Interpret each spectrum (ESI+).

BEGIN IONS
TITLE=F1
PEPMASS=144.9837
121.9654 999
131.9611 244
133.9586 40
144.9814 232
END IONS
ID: Best ion formula, uncertain: C5H2N2NaS+. A better scan would help confirm this. Much of the strong signal is not assigned to this ion. Eluted at 10.3 min.

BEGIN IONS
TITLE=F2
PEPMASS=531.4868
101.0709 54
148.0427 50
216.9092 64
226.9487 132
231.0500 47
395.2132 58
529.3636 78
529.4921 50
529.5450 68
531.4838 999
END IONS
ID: Best ion formula, uncertain: C32H64N2NaO2+. Another ion of the same compound would help confirm this. Eluted at 9.7 min.

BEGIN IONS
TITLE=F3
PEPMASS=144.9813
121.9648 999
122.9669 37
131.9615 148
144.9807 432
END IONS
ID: Reads as inorganic or metal-containing ion. Eluted at 9.9 min.

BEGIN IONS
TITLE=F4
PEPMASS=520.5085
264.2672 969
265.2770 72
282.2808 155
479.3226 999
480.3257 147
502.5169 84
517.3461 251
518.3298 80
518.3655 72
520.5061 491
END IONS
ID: Ion formula C34H66NO2+; adduct and structure open. Eluted at 9.9 min.

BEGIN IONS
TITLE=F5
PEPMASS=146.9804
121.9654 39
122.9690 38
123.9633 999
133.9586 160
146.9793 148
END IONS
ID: Reads as inorganic or metal-containing ion. Eluted at 9.9 min.

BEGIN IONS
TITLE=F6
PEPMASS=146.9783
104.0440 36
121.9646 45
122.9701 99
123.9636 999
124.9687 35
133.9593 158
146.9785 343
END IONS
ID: Reads as inorganic or metal-containing ion. Eluted at 10.4 min.

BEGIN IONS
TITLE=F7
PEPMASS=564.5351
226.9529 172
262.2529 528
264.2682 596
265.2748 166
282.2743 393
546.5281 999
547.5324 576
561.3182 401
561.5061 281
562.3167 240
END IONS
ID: Ion formula C36H70NO3+; adduct and structure open. Eluted at 10.0 min.

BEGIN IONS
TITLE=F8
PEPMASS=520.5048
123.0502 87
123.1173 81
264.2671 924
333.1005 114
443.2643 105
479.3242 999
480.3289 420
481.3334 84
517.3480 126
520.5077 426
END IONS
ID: Ion formula C34H66NO2+; adduct and structure open. A better scan would help confirm this. Much of the strong signal is not assigned to this ion. Eluted at 9.9 min.

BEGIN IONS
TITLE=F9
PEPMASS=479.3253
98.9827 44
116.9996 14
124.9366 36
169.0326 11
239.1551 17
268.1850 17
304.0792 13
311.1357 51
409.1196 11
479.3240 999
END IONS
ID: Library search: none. Formula: undetermined. Eluted at 10.0 min.

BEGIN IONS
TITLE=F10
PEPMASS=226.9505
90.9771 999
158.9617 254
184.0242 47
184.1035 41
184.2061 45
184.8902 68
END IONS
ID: Reads as inorganic or metal-containing ion. Eluted at 9.8 min.

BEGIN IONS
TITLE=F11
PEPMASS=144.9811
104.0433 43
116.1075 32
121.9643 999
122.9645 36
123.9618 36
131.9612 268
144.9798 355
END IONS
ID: Reads as inorganic or metal-containing ion. Eluted at 9.8 min.

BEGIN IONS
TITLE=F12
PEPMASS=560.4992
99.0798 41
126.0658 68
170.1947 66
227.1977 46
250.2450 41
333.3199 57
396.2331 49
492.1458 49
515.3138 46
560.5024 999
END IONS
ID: Ion formula C34H67NNaO3+; adduct and structure open. Another ion of the same compound would help confirm this. Eluted at 9.9 min.

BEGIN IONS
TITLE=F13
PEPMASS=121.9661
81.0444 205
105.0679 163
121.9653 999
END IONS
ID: Reads as inorganic or metal-containing ion. A better scan would help confirm this. Eluted at 10.0 min.

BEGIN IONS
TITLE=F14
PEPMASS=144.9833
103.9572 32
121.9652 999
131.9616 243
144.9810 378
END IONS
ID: Best ion formula, uncertain: C5H2N2NaS+. A better scan would help confirm this. Much of the strong signal is not assigned to this ion. Eluted at 10.2 min.

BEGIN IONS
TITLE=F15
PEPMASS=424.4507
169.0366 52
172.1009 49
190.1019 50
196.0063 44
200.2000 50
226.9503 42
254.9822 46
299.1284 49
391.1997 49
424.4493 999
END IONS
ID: Best ion formula, uncertain: C28H58NO+. A better scan would help confirm this. Eluted at 10.0 min.

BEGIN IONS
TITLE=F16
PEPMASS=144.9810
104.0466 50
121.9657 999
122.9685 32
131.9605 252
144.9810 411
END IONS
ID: Reads as inorganic or metal-containing ion. Eluted at 10.0 min.

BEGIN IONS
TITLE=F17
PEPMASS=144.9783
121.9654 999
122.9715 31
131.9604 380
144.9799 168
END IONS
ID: Reads as inorganic or metal-containing ion. Eluted at 10.0 min.

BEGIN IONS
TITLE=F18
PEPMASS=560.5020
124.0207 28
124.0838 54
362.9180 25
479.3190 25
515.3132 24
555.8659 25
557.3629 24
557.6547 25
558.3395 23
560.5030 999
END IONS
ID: Best ion formula, uncertain: C36H66NO3+. A better scan would help confirm this. Eluted at 9.9 min.

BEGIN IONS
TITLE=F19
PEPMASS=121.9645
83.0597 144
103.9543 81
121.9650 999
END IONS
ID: Reads as inorganic or metal-containing ion. A better scan would help confirm this. Eluted at 10.0 min.

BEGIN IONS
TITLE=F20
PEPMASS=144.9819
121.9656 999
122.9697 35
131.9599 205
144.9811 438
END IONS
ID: Reads as inorganic or metal-containing ion. Eluted at 10.2 min.

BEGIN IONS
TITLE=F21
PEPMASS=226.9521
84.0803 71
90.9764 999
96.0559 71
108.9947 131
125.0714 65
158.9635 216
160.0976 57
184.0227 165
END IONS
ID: Probably not a sample metabolite as such: salt cluster ion, C3HO4F3Na3+. A better scan would help confirm this. Eluted at 9.9 min.

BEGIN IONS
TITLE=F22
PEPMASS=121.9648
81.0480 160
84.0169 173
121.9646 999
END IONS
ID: Reads as inorganic or metal-containing ion. A better scan would help confirm this. Eluted at 9.8 min.

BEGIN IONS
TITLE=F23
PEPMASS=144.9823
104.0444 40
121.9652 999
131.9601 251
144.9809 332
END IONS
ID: Reads as inorganic or metal-containing ion. Eluted at 9.9 min.

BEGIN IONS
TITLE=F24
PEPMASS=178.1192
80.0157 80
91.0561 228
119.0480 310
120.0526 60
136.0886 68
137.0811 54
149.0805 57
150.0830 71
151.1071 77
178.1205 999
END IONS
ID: Best ion formula, uncertain: C9H17NNaO+. A better scan would help confirm this. Eluted at 9.7 min.

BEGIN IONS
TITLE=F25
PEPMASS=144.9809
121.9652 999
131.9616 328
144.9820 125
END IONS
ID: Reads as inorganic or metal-containing ion. Eluted at 9.8 min.

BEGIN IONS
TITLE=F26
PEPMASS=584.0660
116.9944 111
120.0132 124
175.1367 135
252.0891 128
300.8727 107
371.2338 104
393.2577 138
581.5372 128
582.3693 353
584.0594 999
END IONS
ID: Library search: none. Formula: undetermined. Eluted at 9.7 min.

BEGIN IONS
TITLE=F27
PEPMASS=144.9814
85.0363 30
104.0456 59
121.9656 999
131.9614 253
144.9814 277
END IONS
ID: Reads as inorganic or metal-containing ion. Eluted at 9.8 min.

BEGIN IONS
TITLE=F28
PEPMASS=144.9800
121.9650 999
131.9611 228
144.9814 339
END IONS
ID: Reads as inorganic or metal-containing ion. Eluted at 10.3 min.

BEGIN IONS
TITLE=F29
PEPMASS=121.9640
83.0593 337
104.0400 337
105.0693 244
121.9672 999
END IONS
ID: Reads as inorganic or metal-containing ion. A better scan would help confirm this. Eluted at 10.0 min.

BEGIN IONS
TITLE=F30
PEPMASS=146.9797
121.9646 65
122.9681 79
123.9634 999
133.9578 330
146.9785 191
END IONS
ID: Reads as inorganic or metal-containing ion. Eluted at 10.1 min.

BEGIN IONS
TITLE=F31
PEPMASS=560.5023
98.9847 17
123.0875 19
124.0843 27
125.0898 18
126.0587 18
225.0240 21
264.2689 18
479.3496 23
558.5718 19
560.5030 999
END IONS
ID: Ion formula C36H66NO3+; adduct and structure open. A better scan would help confirm this. Eluted at 9.9 min.

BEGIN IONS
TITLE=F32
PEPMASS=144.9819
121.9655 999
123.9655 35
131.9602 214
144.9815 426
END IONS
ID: Reads as inorganic or metal-containing ion. Eluted at 10.3 min.

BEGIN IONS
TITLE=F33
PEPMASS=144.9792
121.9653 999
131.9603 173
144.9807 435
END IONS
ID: Reads as inorganic or metal-containing ion. Eluted at 10.4 min.

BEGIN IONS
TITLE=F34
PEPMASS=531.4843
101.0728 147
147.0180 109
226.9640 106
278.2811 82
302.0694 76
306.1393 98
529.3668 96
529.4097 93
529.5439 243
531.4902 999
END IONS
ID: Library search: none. Formula: undetermined. Eluted at 9.8 min.

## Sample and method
Source: Homo sapiens
Acquired on: maXis
Study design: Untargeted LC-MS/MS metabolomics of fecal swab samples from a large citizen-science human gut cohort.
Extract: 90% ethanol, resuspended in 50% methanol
Clinical group: unhealthy (not otherwise specified)
Material: feces
Project: AmericanGut3K dataset
